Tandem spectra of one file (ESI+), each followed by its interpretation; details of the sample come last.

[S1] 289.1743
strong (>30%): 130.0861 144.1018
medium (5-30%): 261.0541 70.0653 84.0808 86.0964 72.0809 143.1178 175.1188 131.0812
Ion C13H25N2O5+, likely [M+H]+ of C13H24N2O5; structure open. tR 0.7 min.
Assigned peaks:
- m/z 70.0653 C4H8N+
- m/z 72.0809 C4H10N+
- m/z 84.0808 C5H10N+
- m/z 86.0964 C5H12N+
- m/z 130.0861 C6H12NO2+ (C7H13NO3 lost)
- m/z 131.0812 C5H11N2O2+ (C8H14O3 lost)
- m/z 143.1178 C7H15N2O+ (C6H10O4 lost)
- m/z 144.1018 C7H14NO2+ (C6H11NO3 lost)

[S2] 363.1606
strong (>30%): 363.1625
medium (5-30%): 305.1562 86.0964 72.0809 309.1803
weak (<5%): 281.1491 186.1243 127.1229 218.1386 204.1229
Fragments with one fitting formula: 127.1229 C7H15N2+, 86.0964 C5H12N+, 72.0809 C4H10N+. Often a marker: 86.0964 (leucine or isoleucine immonium); isomers are possible. Formula: undetermined. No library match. tR 0.8 min.

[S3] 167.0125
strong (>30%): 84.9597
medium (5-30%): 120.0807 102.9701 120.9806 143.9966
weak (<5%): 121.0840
Reads as calcium adduct ion (CaC5H7N2O2+). tR 0.8 min.

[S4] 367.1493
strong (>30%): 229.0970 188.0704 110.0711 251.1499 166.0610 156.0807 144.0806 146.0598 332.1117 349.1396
[M+H]+ of C17H22N2O7; probably 1-beta-D-Glucopyranosyl-L-tryptophan, NC(Cc1cn(C2OC(CO)C(O)C(O)C2O)c2ccccc12)C(=O)O or a near isomer. tR 0.8 min.
Chance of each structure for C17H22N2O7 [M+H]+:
- 1-beta-D-Glucopyranosyl-L-tryptophan, NC(Cc1cn(C2OC(CO)C(O)C(O)C2O)c2ccccc12)C(=O)O 0.37
- Tryptophan 2-C-mannoside, NC(Cc1c(C2OC(CO)C(O)C(O)C2O)[nH]c2ccccc12)C(=O)O 0.05
- not listed 0.58
Assigned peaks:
- m/z 144.0806 C10H10N+
- m/z 146.0598 C9H8NO+
- m/z 156.0807 C11H10N+
- m/z 188.0704 C11H10NO2+ (C6H13NO5 lost)
- m/z 229.0970 C13H13N2O2+ (C4H10O5 lost)
- m/z 332.1117 C17H18NO6+ (H2O + NH3 lost)
- m/z 349.1396 C17H21N2O6+ (H2O lost)

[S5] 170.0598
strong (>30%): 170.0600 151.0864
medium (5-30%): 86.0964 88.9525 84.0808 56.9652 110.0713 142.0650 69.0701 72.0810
Tentative composition C11H8NO+. A better scan would help confirm this. tR 0.8 min.

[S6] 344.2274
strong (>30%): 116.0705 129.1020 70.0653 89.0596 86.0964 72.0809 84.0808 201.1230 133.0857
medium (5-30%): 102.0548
Tentative composition C14H34NO8+. tR 0.8 min.
Assigned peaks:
- m/z 89.0596 C4H9O2+

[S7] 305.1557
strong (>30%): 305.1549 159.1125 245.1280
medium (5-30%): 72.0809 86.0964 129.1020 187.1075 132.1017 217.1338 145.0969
Fragments with one fitting formula: 86.0964 C5H12N+, 72.0809 C4H10N+. Often a marker: 86.0964 (leucine or isoleucine immonium); isomers are possible. Formula: undetermined. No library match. tR 0.7 min.

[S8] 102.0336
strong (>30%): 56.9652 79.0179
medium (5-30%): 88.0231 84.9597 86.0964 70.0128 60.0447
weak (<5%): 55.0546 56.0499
Formula: undetermined. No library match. tR 0.9 min.

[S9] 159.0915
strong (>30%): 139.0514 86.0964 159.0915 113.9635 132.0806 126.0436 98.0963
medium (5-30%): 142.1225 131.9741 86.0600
Composition C10H11N2+; not identified further. A better scan would help confirm this. Some main peaks are unassigned, so the spectrum may be mixed. tR 0.8 min.

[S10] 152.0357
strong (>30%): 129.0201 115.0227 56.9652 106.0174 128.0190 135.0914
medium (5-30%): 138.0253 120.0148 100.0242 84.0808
Formula: undetermined. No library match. tR 0.9 min.

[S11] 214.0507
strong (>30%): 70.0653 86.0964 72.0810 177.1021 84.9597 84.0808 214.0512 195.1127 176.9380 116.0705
[M+Na]+ of C7H13NO3S, probably N-acetyl-dl-methionine, CSCCC(NC(C)=O)C(=O)O. Class: Carboxylic acids and derivatives. Another ion of the same compound would help confirm this. tR 0.8 min.
Assigned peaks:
- m/z 70.0653 C4H8N+ (C3H5NaO3S lost)
- m/z 72.0810 C4H10N+ (C3H3NaO3S lost)
- m/z 84.0808 C5H10N+ (C2H3NaO3S lost)
- m/z 86.0964 C5H12N+ (C2HNaO3S lost)
- m/z 116.0705 C5H10NO2+ (C2H3NaOS lost)
- m/z 214.0512 C7H13NNaO3S+ (precursor)

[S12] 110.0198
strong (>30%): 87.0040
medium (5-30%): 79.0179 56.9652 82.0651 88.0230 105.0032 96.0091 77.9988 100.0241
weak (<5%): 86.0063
Reads as magnesium adduct ion (MgC2H4N3O+). A better scan would help confirm this. tR 0.9 min.

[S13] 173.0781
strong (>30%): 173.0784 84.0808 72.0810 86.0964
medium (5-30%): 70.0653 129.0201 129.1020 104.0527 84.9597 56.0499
Fragments with one fitting formula: 70.0653 C4H8N+. Often a marker: 70.0653 (proline immonium); isomers are possible. Formula: undetermined. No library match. tR 0.9 min.

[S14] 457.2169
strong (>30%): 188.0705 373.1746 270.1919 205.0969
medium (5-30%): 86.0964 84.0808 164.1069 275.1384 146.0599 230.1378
Ion C21H33N2O9+, likely [M+H]+ of C21H32N2O9; structure open. A better scan would help confirm this. tR 0.7 min.
Assigned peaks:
- m/z 84.0808 C5H10N+
- m/z 86.0964 C5H12N+
- m/z 146.0599 C9H8NO+
- m/z 164.1069 C10H14NO+
- m/z 188.0705 C11H10NO2+
- m/z 205.0969 C11H13N2O2+
- m/z 230.1378 C11H20NO4+
- m/z 275.1384 C15H19N2O3+ (C6H14O6 lost)
- m/z 373.1746 C20H25N2O5+ (CH8O4 lost)

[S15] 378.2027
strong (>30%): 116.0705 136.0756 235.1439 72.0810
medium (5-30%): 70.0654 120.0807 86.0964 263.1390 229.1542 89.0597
Tentatively Tyr-Val-Pro, CC(C)C(NC(=O)C(N)Cc1ccc(O)cc1)C(=O)N1CCCC1C(=O)O or a related isomer (C19H27N3O5, [M+H]+). tR 0.9 min.
Chance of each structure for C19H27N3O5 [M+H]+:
- Val-Tyr-Pro, CC(C)C(N)C(=O)NC(Cc1ccc(O)cc1)C(=O)N1CCCC1C(=O)O 0.27
- Tyr-Val-Pro, CC(C)C(NC(=O)C(N)Cc1ccc(O)cc1)C(=O)N1CCCC1C(=O)O 0.20
- not listed 0.53
Assigned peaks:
- m/z 70.0654 C4H8N+
- m/z 72.0810 C4H10N+
- m/z 86.0964 C5H12N+
- m/z 116.0705 C5H10NO2+
- m/z 120.0807 C8H10N+
- m/z 136.0756 C8H10NO+
- m/z 229.1542 C11H21N2O3+ (C8H7NO2 lost)
- m/z 235.1439 C13H19N2O2+ (C6H9NO3 lost)
- m/z 263.1390 C14H19N2O3+ (C5H9NO2 lost)

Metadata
Sample origin: Homo sapiens
Mass spectrometer: Q Exactive
Study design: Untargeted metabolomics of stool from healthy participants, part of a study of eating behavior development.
Clinical group: healthy
Extract: ethanol-water (9:1)
Material: stool
Method: C18 RP-UHPLC, Q Exactive, positive mode
Study: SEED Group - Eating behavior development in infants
